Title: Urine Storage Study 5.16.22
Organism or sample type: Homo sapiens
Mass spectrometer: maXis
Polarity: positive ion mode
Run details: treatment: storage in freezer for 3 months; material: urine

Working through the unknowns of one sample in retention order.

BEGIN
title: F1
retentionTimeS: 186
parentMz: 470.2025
84.0807:0.10 <C5H10N+>
102.0908:0.36 <C5H12NO+>
110.0697:0.03
111.0817:0.04
123.0430:0.04
131.0837:0.03
141.0178:0.05 <C6H5O4+>
149.0577:0.10
193.0856:0.05 <C11H13O3+>
225.1072:0.05
239.1220:0.04
267.1215:0.05 <C14H19O5+>
276.1612:0.06
293.1758:0.04
294.1703:1.00 <C16H24NO4+>
295.1750:0.19
296.1816:0.04
297.1641:0.04
END
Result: Tentative composition C22H32NO10+. (p = 0.66)

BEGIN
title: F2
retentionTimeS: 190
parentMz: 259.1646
83.0590:0.06
84.0441:0.31 <C4H6NO+>
91.0528:0.05
95.0852:0.27 <C7H11+>
101.0704:0.04 <C4H9N2O+>
109.0626:0.05
112.1130:0.05
113.0959:0.05 <C7H13O+>
115.0758:0.06 <C6H11O2+>
119.0863:0.05
129.0657:0.12 <C5H9N2O2+>
130.0496:1.00 <C5H8NO3+>
130.1214:0.06 <C7H16NO+>
131.0524:0.09
133.0982:0.05
135.1183:0.05
137.0616:0.05
143.0709:0.05 <C7H11O3+>
144.0792:0.39
147.0761:0.14 <C5H11N2O3+>
155.0583:0.05
161.0948:0.05 <C11H13O+>
END
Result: Ion C12H23N2O4+, likely [M+H]+ of C12H22N2O4; structure open. Likely class: Carboxylic acids and derivatives. This scan alone may not settle the call. (p = 0.85).
Chance of each structure for C12H22N2O4 [M+H]+: 0.16 Gln-C7:0, CCCCCCC(=O)NC(CCC(N)=O)C(=O)O; 0.08 4-methylhexanoylglutamine, CCC(C)CCC(=O)NC(CCC(N)=O)C(=O)O; 0.05 CC(C)CCCC(=O)NC(CCC(N)=O)C(=O)O (in silico); 0.71 something else

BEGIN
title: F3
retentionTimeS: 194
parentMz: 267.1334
84.0805:0.04 <C5H10N+>
131.0490:0.06 <C9H7O+>
134.0960:1.00 <C9H12N+>
135.0992:0.11
161.1070:0.22 <C10H13N2+>
162.0916:0.20 <C10H12NO+>
197.1283:0.08 <C10H17N2O2+>
END
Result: Tentative composition C13H19N2O4+. This spectrum alone may not be enough to confirm it. (p = 0.68).
Chance of each structure for C13H18N2O4 [M+H]+: 0.12 COC(=O)c1cc(NC(CC(C)C)C(=O)O)ccn1; 0.11 COC(=O)c1ccc(NC(CC(C)C)C(=O)O)cn1 (in silico); 0.77 something else

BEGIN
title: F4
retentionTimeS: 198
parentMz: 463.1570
85.0274:0.17 <C4H5O2+>
91.0552:0.04
121.0645:0.05 <C8H9O+>
121.1005:0.05 <C9H13+>
123.0426:0.06
147.0812:0.05
159.1165:0.06 <C12H15+>
161.0957:0.05 <C11H13O+>
165.0549:0.09 <C9H9O3+>
175.1482:0.05 <C13H19+>
179.1062:0.04 <C11H15O2+>
191.1411:0.07 <C11H20NaO+>
193.1235:0.05
205.1224:0.14 <C13H17O2+>
207.1015:0.33 <C12H15O3+>
209.1541:0.12 <C13H21O2+>
211.0591:0.09 <C10H11O5+>
219.1351:0.05 <C12H20NaO2+>
227.1259:0.09 <C10H20NaO4+>
233.1545:0.05
235.1289:0.06 <C12H20NaO3+>
249.1115:0.19 <C14H17O4+>
251.1239:0.04 <C12H20NaO4+>
263.0824:0.05
267.1202:0.16 <C12H20NaO5+>
271.0602:0.06
271.1344:0.05
273.0739:0.24
274.0822:0.04
285.0749:0.12
286.0780:0.05
286.1367:0.05
286.1983:0.09
287.0537:0.17
287.1247:1.00 <C15H20NaO4+>
288.1292:0.23
END
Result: Ion C21H28NaO10+, likely [M+Na]+ of C21H28O10; structure open. (p = 0.88)

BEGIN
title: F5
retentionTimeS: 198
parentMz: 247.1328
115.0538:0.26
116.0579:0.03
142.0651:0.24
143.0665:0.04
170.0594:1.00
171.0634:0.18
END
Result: Small ions: 115.0538 C9H7+. No confident formula. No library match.

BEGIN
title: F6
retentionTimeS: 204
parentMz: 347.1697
81.0695:0.06 <C6H9+>
85.0280:0.32 <C4H5O2+>
91.0539:0.07 <C7H7+>
93.0699:0.34 <C7H9+>
95.0116:0.09 <C5H3O2+>
95.0859:0.15 <C7H11+>
97.0640:0.04 <C6H9O+>
105.0708:0.10
107.0849:0.66 <C8H11+>
108.0899:0.10
109.1012:0.08 <C8H13+>
113.0227:0.12 <C5H5O3+>
121.1001:0.13 <C9H13+>
123.1167:0.04
131.0832:0.04
135.1161:1.00 <C10H15+>
136.1199:0.15
137.1319:0.04 <C10H17+>
139.1112:0.26 <C9H15O+>
141.0179:0.47 <C6H5O4+>
142.0202:0.08
143.0877:0.04
144.1016:0.09
149.0959:0.05 <C10H13O+>
153.1263:0.44 <C10H17O+>
157.1010:0.04 <C12H13+>
159.0282:0.04
159.0957:0.04
171.1350:0.05
185.1182:0.11
203.1274:0.20 <C10H19O4+>
211.1319:0.04 <C12H19O3+>
227.0632:0.04
241.1408:0.05
245.0690:0.12
287.1449:0.05
END
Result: Ion C16H27O8+, likely [M+H]+ of C16H26O8; structure open. (p = 0.83)

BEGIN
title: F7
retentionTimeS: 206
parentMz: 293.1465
91.0534:0.04 <C7H7+>
105.0706:0.08 <C8H9+>
115.0536:0.14 <C9H7+>
116.0568:0.04
124.0366:0.03
131.0867:0.03
132.0562:0.03
133.0979:0.04
143.0487:0.16 <C10H7O+>
144.0563:0.06
147.0811:0.04
151.0477:0.17 <C5H8N2NaO2+>
152.0322:0.12 <C5H7NNaO3+>
160.0507:0.13 <C10H8O2+•>
161.0565:0.12 <C8H10NaO2+>
169.0575:0.17 <C5H10N2NaO3+>
171.0442:0.22
172.0491:0.04
175.0752:0.13 <C11H11O2+>
176.0791:0.04
188.0438:0.11
197.0807:0.04 <C10H13O4+>
203.0699:1.00
204.0733:0.18
276.1219:0.08
293.1477:0.27 <C13H22N2NaO4+ (precursor)>
END
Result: Ion C13H22N2NaO4+, likely [M+Na]+ of C13H22N2O4; structure open. This scan alone may not settle the call. (p = 0.89)

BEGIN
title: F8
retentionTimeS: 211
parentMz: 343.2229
81.0682:0.05
85.0277:0.69 <C4H5O2+>
86.0270:0.04
86.0966:0.03 <C5H12N+>
93.0713:0.05
94.0285:0.03 <C5H4NO+>
95.0849:0.08 <C7H11+>
103.0377:0.04
105.0343:0.04
107.0520:0.04
107.0879:0.03
112.1121:0.18 <C7H14N+>
113.1091:0.04
123.1162:0.04 <C9H15+>
130.0517:0.05
135.1164:0.10 <C10H15+>
140.1071:0.13 <C8H14NO+>
141.0195:0.05
143.0767:0.03
144.1017:0.34 <C7H14NO2+>
145.0449:0.04
154.1252:0.05
158.0952:0.34 <C11H12N+>
159.0970:0.05
163.0773:0.04
182.1162:0.05 <C10H16NO2+>
185.1043:0.04
190.0548:0.06
196.0762:0.04
200.1288:0.14
214.0728:0.04
230.1424:0.04
242.0773:0.04
265.1103:0.03
284.1533:0.06
343.2214:1.00 <C17H31N2O5+ (precursor)>
END
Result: Ion C17H31N2O5+, likely [M+H]+ of C17H30N2O5; structure open. This scan alone may not settle the call. (p = 0.71).
Chance of each structure for C17H30N2O5 [M+H]+: 0.10 CCCCCC1=NOC(CC(=O)OC(CC(=O)[O-])C[N+](C)(C)C)C1 (in silico); 0.90 something else

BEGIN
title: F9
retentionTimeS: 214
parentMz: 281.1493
84.0799:0.05 <C5H10N+>
120.0796:0.06 <C8H10N+>
130.0857:0.05 <C6H12NO2+>
134.0958:1.00 <C9H12N+>
135.0988:0.09
148.1115:0.63 <C10H14N+>
149.1140:0.08
166.1231:0.03
175.1228:0.15 <C11H15N2+>
176.1062:0.23 <C11H14NO+>
177.1097:0.05
197.1285:0.22 <C10H17N2O2+>
211.1439:0.17 <C11H19N2O2+>
239.1397:0.06
253.1560:0.06
END
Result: Ion C14H21N2O4+, likely [M+H]+ of C14H20N2O4; structure open. (p = 0.82).
Chance of each structure for C14H20N2O4 [M+H]+: 0.17 CC(=O)NC(CCCCn1c(C)ccc1C=O)C(=O)O (in silico); 0.83 something else

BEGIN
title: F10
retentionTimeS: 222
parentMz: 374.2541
69.0706:0.04 <C5H9+>
79.0537:0.06 <C6H7+>
81.0703:0.04 <C6H9+>
83.0850:0.05 <C6H11+>
85.0281:0.09 <C4H5O2+>
93.0699:0.07 <C7H9+>
95.0863:0.08
97.0646:0.10 <C6H9O+>
105.0675:0.03
107.0839:0.06
109.1002:0.16 <C8H13+>
110.1056:0.03
113.0977:0.04
121.1021:0.03
127.1115:0.22 <C8H15O+>
133.1004:0.06 <C10H13+>
135.0809:0.03 <C9H11O+>
135.1161:0.54 <C10H15+>
136.1197:0.07
144.1010:0.22 <C7H14NO2+>
145.0482:0.04 <C6H9O4+>
145.1003:0.04 <C11H13+>
149.0604:0.06
153.1273:0.45 <C10H17O+>
154.1285:0.03
169.1208:0.03
171.1380:0.29 <C10H19O2+>
172.1352:0.03
173.1358:0.04
177.1297:0.03
191.1408:0.03
225.0909:0.03
253.0896:0.03
297.1686:0.21 <C16H25O5+>
372.2372:0.04
374.2538:1.00 <C19H36NO6+ (precursor)>
END
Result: Ion C19H36NO6+, likely [M+H]+ of C19H35NO6; structure open. (p = 0.79).
Chance of each structure for C19H35NO6 [M+H]+: 0.12 CCCCCC(O)C1CCC(CC(=O)OC(CC(=O)[O-])C[N+](C)(C)C)O1 (in silico); 0.88 something else

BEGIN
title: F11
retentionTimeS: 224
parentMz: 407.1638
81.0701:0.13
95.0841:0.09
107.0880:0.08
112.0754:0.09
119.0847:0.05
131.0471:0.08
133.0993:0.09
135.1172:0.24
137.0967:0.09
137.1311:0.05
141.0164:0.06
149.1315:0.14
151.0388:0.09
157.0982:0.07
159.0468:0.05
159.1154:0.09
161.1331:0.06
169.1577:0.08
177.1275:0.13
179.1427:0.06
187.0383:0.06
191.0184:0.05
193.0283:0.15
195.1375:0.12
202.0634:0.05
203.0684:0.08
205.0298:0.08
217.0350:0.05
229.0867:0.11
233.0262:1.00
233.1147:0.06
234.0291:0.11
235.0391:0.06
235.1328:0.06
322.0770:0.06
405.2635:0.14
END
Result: Small ions: 149.1315 C11H17+, 135.1172 C10H15+, 119.0847 C9H11+, 112.0754 C6H10NO+, 81.0701 C6H9+. No confident formula. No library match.

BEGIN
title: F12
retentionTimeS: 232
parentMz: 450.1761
86.0964:0.29 <C5H12N+>
95.0847:0.04
107.0487:0.06 <C7H7O+>
112.0747:0.05 <C6H10NO+>
113.0218:0.03
123.0423:0.03
131.0501:0.03
133.1017:0.06 <C10H13+>
135.1169:0.08 <C10H15+>
137.0595:0.03
137.1330:0.06 <C10H17+>
141.0170:0.04
147.1146:0.03
149.0595:0.08 <C9H9O2+>
149.1322:0.04 <C11H17+>
153.0920:0.03
159.1164:0.04
161.0587:0.05 <C10H9O2+>
161.1301:0.04
168.1356:0.08
175.1477:0.04 <C13H19+>
185.1295:0.04
189.0541:0.30 <C11H9O3+>
190.0585:0.05
193.0852:0.06 <C11H13O3+>
195.1395:0.07
203.0676:0.06
203.1423:0.04 <C14H19O+>
203.1783:0.03
221.1521:0.08 <C14H21O2+>
239.1643:0.04 <C14H23O3+>
260.1610:0.05
274.1435:0.39 <C16H20NO3+>
275.1449:0.10
276.1557:0.06
278.1746:1.00 <C16H24NO3+>
END
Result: Ion C22H28NO9+, likely [M+H]+ of C22H27NO9; structure open. This scan alone may not settle the call. (p = 0.89).
Chance of each structure for C22H27NO9 [M+H]+: 0.17 O=C(O)C1OC(Oc2cc(C=CC=CC(=O)N3CCCCC3)ccc2O)C(O)C(O)C1O; 0.06 O=C(O)C1OC(Oc2ccc(C=CC=CC(=O)N3CCCCC3)cc2O)C(O)C(O)C1O (in silico); 0.77 something else

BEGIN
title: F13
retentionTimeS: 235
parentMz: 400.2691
79.0539:0.05 <C6H7+>
81.0695:0.05 <C6H9+>
85.0269:0.06
91.0543:0.04
93.0693:0.12 <C7H9+>
95.0853:0.11 <C7H11+>
97.0644:0.11 <C6H9O+>
105.0693:0.15 <C8H9+>
119.0851:0.14 <C9H11+>
121.1004:0.47 <C9H13+>
122.1042:0.07
133.1003:0.21 <C10H13+>
135.1165:0.08 <C10H15+>
144.1011:0.15 <C7H14NO2+>
145.1019:0.04
161.1319:1.00 <C12H17+>
162.1361:0.12
163.1462:0.03
179.1428:0.14 <C12H19O+>
197.1533:0.26 <C12H21O2+>
198.1560:0.04
221.1522:0.04 <C14H21O2+>
400.2689:0.94 <C21H38NO6+ (precursor)>
END
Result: Tentatively the lipid CAR 14:2;O2 (C21H37NO6, [M+H]+). (p = 0.58)

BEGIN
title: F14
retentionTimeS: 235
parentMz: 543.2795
113.0234:0.03
133.1008:0.04 <C10H13+>
135.1159:0.04
141.0173:0.23 <C6H5O4+>
147.1165:0.05 <C11H15+>
149.1316:0.09 <C11H17+>
157.1009:0.04
159.0288:0.09 <C6H7O5+>
161.0958:0.09 <C11H13O+>
173.0971:0.03
175.1121:0.05 <C12H15O+>
177.1274:0.05 <C12H17O+>
253.1948:0.28 <C19H25+>
254.1976:0.07
255.2063:0.04
265.1958:0.04
269.1889:0.08 <C19H25O+>
271.2050:0.75 <C19H27O+>
272.2081:0.17
283.2057:0.10 <C20H27O+>
295.2068:0.16
296.2084:0.04
311.1997:0.03
313.2163:0.34 <C21H29O2+>
314.2172:0.08
329.2100:0.12 <C21H29O3+>
330.2135:0.04
331.2262:1.00 <C21H31O3+>
332.2295:0.22
333.2333:0.03
347.2220:0.12 <C21H31O4+>
349.2363:0.09 <C21H33O4+>
END
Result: Tentatively Cortolone-3-glucuronide, CC12CC(OC3OC(C(=O)O)C(O)C(O)C3O)CCC1CCC1C2C(=O)CC2(C)C1CCC2(O)C(O)CO or a related isomer (C27H42O11, [M+H]+). (p = 0.51).
Chance of each structure for C27H42O11 [M+H]+: 0.23 CC12CCC(OC3OC(C(=O)O)C(O)C(O)C3O)CC1CCC1C2C(=O)CC2(C)C1CCC2(O)C(O)CO; 0.13 Cortolone-3-glucuronide, CC12CC(OC3OC(C(=O)O)C(O)C(O)C3O)CCC1CCC1C2C(=O)CC2(C)C1CCC2(O)C(O)CO; 0.05 CC12CCC(O)CC1CCC1C2C(O)CC2(C)C1CCC2(O)C(=O)COC1OC(C(=O)O)C(O)C(O)C1O; 0.59 something else

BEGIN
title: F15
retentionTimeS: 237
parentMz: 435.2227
85.1014:0.14 <C6H13+>
93.0700:0.08 <C7H9+>
95.0851:0.24 <C7H11+>
97.0660:0.11
99.0806:0.22 <C6H11O+>
107.0854:0.15 <C8H11+>
109.1004:0.15 <C8H13+>
113.0957:0.46 <C7H13O+>
119.0850:0.10 <C9H11+>
121.1010:0.13 <C9H13+>
123.1146:0.09
131.0836:0.12
133.1002:0.09 <C10H13+>
135.0807:0.14 <C9H11O+>
139.1107:0.72 <C9H15O+>
141.0181:0.43 <C6H5O4+>
145.1015:0.15 <C11H13+>
149.0951:0.22 <C10H13O+>
153.0922:0.10
159.1158:0.10 <C12H15+>
161.1339:0.19
163.1489:0.29
177.1672:0.10
181.0843:0.27
187.1469:0.18 <C14H19+>
195.1761:0.15
205.1568:0.46
206.1600:0.10
221.1544:0.09
223.0926:0.13
223.1695:1.00 <C14H23O2+>
224.1724:0.35
241.1781:0.11 <C14H25O3+>
262.1797:0.16
296.1246:0.32
297.1243:0.12
END
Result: Ion C20H35O10+, likely [M+H]+ of C20H34O10; structure open. (p = 0.87)

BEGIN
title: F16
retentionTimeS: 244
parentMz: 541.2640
93.0695:0.04 <C7H9+>
95.0857:0.08 <C7H11+>
135.1163:0.04 <C10H15+>
139.0753:0.06 <C8H11O2+>
141.0176:0.19 <C6H5O4+>
145.1031:0.06
147.1160:0.05 <C11H15+>
149.1323:0.15 <C11H17+>
159.1182:0.06
175.1110:0.08 <C12H15O+>
225.1658:0.11
243.1707:0.06
247.1328:0.05 <C15H19O3+>
253.1940:0.09 <C19H25+>
254.1976:0.06
265.1935:0.06 <C20H25+>
269.1901:0.18 <C19H25O+>
270.1925:0.07
271.2068:0.29
272.2110:0.05
281.1859:0.05
283.2049:0.10 <C20H27O+>
287.2016:0.07
293.1928:0.08
299.1992:0.15 <C20H27O2+>
311.2022:0.31
312.2077:0.07
317.2160:0.05
329.2119:1.00 <C21H29O3+>
330.2131:0.18
331.2245:0.05 <C21H31O3+>
333.2429:0.06 <C21H33O3+>
347.2210:0.81 <C21H31O4+>
348.2268:0.20
349.2316:0.05
363.2464:0.05
END
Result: Tentatively CC12CCC(OC3OC(C(=O)O)C(O)C(O)C3O)CC1CCC1C2C(=O)CC2(C)C1CCC2(O)C(=O)CO or a related isomer (C27H40O11, [M+H]+). Likely class: Steroids and steroid derivatives. (p = 0.51).
Chance of each structure for C27H40O11 [M+H]+: 0.33 CC12CCC(OC3OC(C(=O)O)C(O)C(O)C3O)CC1CCC1C2C(=O)CC2(C)C1CCC2(O)C(=O)CO; 0.23 CC12CCC(O)CC1CCC1C2C(=O)CC2(C)C1CCC2(O)C(=O)COC1OC(C(=O)O)C(O)C(O)C1O; 0.44 something else
